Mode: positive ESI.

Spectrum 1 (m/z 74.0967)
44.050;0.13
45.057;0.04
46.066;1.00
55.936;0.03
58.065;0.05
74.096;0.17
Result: Ion formula C4H12N+; adduct and structure open. May be an in-source fragment.
Assigned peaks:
44.050 C2H6N+ (loss of C2H6)
46.066 C2H8N+ (loss of C2H4)
58.065 C3H8N+ (loss of CH4)
74.096 C4H12N+ (precursor)

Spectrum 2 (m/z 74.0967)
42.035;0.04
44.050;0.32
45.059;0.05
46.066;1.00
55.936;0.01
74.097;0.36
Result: Ion formula C4H12N+; adduct and structure open. May be an in-source fragment.
Assigned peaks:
44.050 C2H6N+ (loss of C2H6)
46.066 C2H8N+ (loss of C2H4)
74.097 C4H12N+ (precursor)

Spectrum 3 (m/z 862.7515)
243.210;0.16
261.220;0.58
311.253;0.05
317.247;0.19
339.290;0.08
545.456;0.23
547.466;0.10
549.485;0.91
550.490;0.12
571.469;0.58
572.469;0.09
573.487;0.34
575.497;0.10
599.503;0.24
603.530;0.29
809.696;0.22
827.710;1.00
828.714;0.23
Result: C53H100NO7+; most likely C53H96O7 as [M+NH4]+. No structure assigned. Class: Glycerolipids.
Assigned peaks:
243.210 C18H27+
261.220 C18H29O+
317.247 C21H33O2+
339.290 C21H39O3+
545.456 C35H61O4+
549.485 C35H65O4+
573.487 C37H65O4+
603.530 C39H71O4+
809.696 C53H93O5+ (loss of 2 H2O + NH3)
827.710 C53H95O6+ (loss of H2O + NH3)

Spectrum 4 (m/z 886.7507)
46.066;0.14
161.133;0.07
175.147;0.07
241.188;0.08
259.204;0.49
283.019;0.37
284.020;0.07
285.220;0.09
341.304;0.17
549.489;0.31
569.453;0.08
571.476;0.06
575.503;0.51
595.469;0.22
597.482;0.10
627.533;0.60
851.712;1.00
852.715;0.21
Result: Best ion formula, uncertain: C55H100NO7+.
Assigned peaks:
161.133 C12H17+
175.147 C13H19+
259.204 C18H27O+
285.220 C20H29O+
341.304 C21H41O3+
549.489 C35H65O4+
569.453 C37H61O4+
575.503 C37H67O4+
597.482 C39H65O4+
627.533 C41H71O4+
851.712 C55H95O6+ (loss of H2O + NH3)

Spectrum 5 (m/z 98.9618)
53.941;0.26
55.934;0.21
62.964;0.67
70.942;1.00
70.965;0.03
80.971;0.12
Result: Likely inorganic or metal-containing ion.

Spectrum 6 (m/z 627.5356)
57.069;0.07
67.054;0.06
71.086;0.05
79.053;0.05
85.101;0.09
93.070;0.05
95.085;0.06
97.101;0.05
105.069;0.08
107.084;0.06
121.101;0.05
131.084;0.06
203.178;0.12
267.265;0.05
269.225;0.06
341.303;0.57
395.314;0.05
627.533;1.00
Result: Best ion formula, uncertain: C41H71O4+.
Assigned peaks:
57.069 C4H9+
67.054 C5H7+
71.086 C5H11+
79.053 C6H7+
85.101 C6H13+
93.070 C7H9+
95.085 C7H11+
97.101 C7H13+
105.069 C8H9+
107.084 C8H11+
121.101 C9H13+
203.178 C15H23+
269.225 C20H29+
341.303 C21H41O3+
395.314 C24H43O4+
627.533 C41H71O4+ (precursor)

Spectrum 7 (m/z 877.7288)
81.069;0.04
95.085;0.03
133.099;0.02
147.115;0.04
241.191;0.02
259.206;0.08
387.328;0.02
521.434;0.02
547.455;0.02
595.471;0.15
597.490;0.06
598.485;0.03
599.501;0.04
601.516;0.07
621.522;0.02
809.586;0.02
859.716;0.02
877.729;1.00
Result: C57H97O6+; most likely C57H96O6 as [M+H]+. No structure assigned. Class: Glycerolipids.
Assigned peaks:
81.069 C6H9+
95.085 C7H11+
259.206 C18H27O+
387.328 C26H43O2+
521.434 C36H57O2+
595.471 C39H63O4+
597.490 C39H65O4+
599.501 C39H67O4+
601.516 C39H69O4+
621.522 C42H69O3+
859.716 C57H95O5+ (loss of H2O)
877.729 C57H97O6+ (precursor)

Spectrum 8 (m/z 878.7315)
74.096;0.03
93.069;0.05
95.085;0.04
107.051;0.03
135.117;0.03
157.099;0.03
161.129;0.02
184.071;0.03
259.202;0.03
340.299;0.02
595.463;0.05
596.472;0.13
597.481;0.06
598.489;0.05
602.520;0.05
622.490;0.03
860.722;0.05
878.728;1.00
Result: Best ion formula, uncertain: C57H97O6+. What was isolated is the M+1 isotope of that ion.

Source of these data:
Organism: Homo sapiens
Acquired on: 6545 Q-TOF LC/MS
Data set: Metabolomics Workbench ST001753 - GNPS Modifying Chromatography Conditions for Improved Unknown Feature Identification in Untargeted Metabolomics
